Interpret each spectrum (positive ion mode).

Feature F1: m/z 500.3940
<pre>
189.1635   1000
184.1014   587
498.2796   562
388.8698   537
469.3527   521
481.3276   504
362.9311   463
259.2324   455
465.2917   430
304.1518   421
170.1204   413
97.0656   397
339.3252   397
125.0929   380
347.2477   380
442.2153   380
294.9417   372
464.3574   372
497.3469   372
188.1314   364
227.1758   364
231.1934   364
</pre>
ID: Losses from the precursor: CH5N to 469.3527. Low-mass fragments fit 97.0656 C6H9O+. RT 7.8 min.

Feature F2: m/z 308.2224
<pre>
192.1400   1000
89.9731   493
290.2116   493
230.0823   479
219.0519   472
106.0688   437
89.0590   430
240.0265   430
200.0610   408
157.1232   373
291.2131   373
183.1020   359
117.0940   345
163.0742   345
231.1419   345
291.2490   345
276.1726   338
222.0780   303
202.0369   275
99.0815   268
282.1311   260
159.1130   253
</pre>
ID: Ion formula probably C18H30NO3+. Much of the strong signal is not assigned to this ion. RT 5.9 min.

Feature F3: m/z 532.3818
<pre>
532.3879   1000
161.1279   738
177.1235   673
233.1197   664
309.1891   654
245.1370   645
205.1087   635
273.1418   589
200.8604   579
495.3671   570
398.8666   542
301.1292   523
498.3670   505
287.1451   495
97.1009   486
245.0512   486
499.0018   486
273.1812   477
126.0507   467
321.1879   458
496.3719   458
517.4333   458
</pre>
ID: Ion formula probably C26H55NNaO8+. This ion alone may not settle the call. RT 7.2 min.

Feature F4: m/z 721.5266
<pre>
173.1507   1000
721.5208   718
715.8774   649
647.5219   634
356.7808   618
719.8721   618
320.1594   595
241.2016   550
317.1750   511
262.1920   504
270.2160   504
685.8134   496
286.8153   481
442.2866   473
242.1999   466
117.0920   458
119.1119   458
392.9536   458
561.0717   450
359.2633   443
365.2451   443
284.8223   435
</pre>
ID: Ion formula probably C40H74NaO9+. This ion alone may not settle the call. Much of the strong signal is not assigned to this ion. RT 9.1 min.

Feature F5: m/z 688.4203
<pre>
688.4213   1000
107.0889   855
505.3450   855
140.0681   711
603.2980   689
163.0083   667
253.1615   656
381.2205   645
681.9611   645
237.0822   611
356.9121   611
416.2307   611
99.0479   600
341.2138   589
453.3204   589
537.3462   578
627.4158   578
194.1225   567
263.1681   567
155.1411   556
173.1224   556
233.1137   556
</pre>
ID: Ion formula probably C33H64NNaO10P+. This ion alone may not settle the call. (p = 0.54). RT 6.6 min.
Assigned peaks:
  140.0681: C5H11NNaO2+
  233.1137: C12H18NaO3+
  688.4213: C33H64NNaO10P+ (precursor)

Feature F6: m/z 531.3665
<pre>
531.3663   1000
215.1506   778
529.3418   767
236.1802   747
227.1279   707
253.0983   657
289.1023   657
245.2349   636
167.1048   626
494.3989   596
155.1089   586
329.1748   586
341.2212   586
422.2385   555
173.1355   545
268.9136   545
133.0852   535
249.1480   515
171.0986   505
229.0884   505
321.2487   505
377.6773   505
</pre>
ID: Ion formula probably C30H52NaO6+. The call may need more than this one scan. Much of the strong signal is not assigned to this ion. RT 5.9 min.

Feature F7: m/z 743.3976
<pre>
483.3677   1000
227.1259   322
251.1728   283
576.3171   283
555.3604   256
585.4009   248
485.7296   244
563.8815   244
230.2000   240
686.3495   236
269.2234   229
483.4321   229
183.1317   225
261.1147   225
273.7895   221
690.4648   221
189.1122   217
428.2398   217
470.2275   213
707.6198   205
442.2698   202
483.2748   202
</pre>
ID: Not annotated. RT 6.6 min.

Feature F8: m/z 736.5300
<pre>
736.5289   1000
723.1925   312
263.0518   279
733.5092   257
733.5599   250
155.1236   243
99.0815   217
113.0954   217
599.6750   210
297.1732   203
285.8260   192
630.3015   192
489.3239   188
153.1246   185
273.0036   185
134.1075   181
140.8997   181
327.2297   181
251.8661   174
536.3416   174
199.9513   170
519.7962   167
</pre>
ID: Ion formula probably C40H75NNaO9+. This ion alone may not settle the call. RT 8.9 min.

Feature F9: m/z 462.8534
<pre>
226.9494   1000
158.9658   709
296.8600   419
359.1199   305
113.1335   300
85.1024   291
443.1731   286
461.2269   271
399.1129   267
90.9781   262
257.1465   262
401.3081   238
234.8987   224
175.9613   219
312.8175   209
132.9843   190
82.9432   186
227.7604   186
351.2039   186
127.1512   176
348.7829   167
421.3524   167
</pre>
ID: Low-mass fragments fit 113.1335 C8H17+, 85.1024 C6H13+. RT 9.7 min.

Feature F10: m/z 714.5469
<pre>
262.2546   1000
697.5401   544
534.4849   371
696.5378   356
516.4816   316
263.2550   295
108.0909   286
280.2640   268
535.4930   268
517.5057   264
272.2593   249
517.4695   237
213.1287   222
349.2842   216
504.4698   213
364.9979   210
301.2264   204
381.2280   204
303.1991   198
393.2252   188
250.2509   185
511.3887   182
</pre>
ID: A weak lead: HexCer 34:2;O3, C40H75NO9, [M+H]+. (p = 0.57). RT 8.9 min.
Assigned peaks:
  213.1287: C15H17O+
  250.2509: C17H32N+
  262.2546: C18H32N+
  272.2593: C16H34NO2+
  280.2640: C18H34NO+
  381.2280: C21H33O6+
  516.4816: C34H62NO2+
  534.4849: C34H64NO3+
  696.5378: C40H74NO8+

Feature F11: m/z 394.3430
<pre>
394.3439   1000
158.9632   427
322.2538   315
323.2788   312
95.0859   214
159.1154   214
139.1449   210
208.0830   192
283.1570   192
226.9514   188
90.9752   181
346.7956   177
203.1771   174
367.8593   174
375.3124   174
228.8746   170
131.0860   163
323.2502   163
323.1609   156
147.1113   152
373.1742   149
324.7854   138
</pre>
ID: Low-mass fragments fit 147.1113 C6H15N2O2+, 131.0860 C10H11+, 95.0859 C7H11+. RT 9.0 min.

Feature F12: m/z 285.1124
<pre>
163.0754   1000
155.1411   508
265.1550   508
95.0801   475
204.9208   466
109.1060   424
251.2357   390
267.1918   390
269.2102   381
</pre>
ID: Ion formula probably C17H17O4+. This ion alone may not settle the call. Much of the strong signal is not assigned to this ion. RT 6.0 min.

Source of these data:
MS platform: maXis
Method: C18 positive ESI, maXis Q-TOF
Run type: blank
Project: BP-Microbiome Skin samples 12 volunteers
